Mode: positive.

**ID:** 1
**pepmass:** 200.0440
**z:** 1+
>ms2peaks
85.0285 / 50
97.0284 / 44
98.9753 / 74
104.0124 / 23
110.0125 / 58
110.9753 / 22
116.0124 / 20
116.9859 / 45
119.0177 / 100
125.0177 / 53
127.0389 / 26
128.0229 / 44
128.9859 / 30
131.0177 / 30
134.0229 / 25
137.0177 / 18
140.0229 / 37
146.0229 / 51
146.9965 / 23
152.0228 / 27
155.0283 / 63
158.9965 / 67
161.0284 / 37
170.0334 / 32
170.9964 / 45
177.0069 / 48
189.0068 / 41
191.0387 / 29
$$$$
Neutral losses: CH2O to 170.0334, C2H4O2 to 140.0229. Low-mass fragments fit 127.0389 C6H7O3+, 97.0284 C5H5O2+. Formula: undetermined. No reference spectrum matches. RT 0.3 min.

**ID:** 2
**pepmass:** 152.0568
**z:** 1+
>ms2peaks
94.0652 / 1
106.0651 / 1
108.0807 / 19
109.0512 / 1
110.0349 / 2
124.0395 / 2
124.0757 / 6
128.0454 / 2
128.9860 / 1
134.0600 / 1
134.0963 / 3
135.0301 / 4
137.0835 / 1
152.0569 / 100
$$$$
The ion is C5H6N5O+. RT 0.4 min.

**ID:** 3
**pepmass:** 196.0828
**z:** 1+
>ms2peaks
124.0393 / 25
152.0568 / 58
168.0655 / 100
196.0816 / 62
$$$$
The ion is C7H10N5O2+. A better scan would help confirm this. RT 0.4 min.

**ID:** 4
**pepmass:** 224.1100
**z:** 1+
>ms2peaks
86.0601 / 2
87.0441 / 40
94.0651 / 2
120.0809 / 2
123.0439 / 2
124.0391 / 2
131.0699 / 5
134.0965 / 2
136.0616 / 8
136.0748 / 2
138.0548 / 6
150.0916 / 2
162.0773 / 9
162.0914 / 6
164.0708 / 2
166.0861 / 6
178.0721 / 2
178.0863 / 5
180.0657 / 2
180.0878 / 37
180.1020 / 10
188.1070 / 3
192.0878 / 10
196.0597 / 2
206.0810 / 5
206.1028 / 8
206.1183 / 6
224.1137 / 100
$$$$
Low-mass fragments fit 150.0916 C9H12NO+, 134.0965 C9H12N+. Formula: undetermined. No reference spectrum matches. RT 0.4 min.

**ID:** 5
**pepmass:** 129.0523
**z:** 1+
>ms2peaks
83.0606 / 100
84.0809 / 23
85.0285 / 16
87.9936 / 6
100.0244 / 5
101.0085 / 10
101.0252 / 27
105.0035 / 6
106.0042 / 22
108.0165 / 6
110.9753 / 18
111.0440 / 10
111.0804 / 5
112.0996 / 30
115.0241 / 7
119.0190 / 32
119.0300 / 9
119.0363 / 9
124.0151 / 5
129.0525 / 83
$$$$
Low-mass fragments fit 85.0285 C4H5O2+, 83.0606 C4H7N2+. Formula: undetermined. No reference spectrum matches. RT 0.3 min.

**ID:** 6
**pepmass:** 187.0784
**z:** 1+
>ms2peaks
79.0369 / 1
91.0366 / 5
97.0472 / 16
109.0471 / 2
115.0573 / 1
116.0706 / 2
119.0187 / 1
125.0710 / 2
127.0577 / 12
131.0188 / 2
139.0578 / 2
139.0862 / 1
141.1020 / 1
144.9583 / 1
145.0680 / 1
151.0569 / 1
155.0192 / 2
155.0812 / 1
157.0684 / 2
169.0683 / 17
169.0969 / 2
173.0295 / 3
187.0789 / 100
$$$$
Neutral losses: H2O to 169.0683, CH2O to 157.0684, C2H4O2 to 127.0577. Low-mass fragments fit 141.1020 C7H13N2O+, 139.0862 C7H11N2O+, 125.0710 C6H9N2O+. Formula: undetermined. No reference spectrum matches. RT 0.3 min.

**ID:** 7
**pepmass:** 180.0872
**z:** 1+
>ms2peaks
85.0285 / 2
87.0441 / 3
94.0651 / 4
108.0808 / 3
120.0525 / 2
120.0807 / 2
121.0887 / 2
127.0389 / 2
134.0964 / 5
136.0618 / 39 <C5H6N5+ (loss of C2H4O)>
137.0835 / 4
148.0475 / 5
162.0777 / 3 <C7H8N5+ (loss of H2O)>
162.0921 / 13
180.0889 / 100 <C7H10N5O+ precursor>
$$$$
Ion formula probably C7H10N5O+. RT 0.4 min.
Ranked candidates for C7H9N5O [M+H]+: 2-(6-aminopurin-9-yl)ethanol, Nc1ncnc2c1ncn2CCO, p=0.29 | 2-(6-imino-7H-purin-1-yl)ethanol, N=c1c2[nH]cnc2ncn1CCO, p=0.11 | none of these, p=0.60

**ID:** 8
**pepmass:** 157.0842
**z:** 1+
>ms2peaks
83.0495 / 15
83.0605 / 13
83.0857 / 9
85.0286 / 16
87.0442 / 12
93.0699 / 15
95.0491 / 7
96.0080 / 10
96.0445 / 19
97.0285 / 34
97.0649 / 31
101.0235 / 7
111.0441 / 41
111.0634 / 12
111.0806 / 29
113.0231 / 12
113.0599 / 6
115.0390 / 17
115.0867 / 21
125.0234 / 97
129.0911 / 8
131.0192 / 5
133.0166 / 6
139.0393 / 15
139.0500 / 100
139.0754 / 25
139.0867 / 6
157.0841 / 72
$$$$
Low-mass fragments fit 129.0911 C7H13O2+, 115.0867 C5H11N2O+, 115.0390 C5H7O3+, 113.0599 C6H9O2+, 113.0231 C5H5O3+, 111.0806 C7H11O+, 111.0441 C6H7O2+, 101.0235 C4H5O3+, 97.0649 C6H9O+, 97.0285 C5H5O2+, 96.0445 C5H6NO+, 95.0491 C6H7O+, 93.0699 C7H9+, 87.0442 C4H7O2+, 85.0286 C4H5O2+, 83.0857 C6H11+, 83.0605 C4H7N2+, 83.0495 C5H7O+. Formula: undetermined. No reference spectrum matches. RT 0.4 min.

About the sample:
Source given for the study: Homo sapiens
Mass spectrometer: Q Exactive
Run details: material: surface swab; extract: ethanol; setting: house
Title: Homechem LCMS data
Tags: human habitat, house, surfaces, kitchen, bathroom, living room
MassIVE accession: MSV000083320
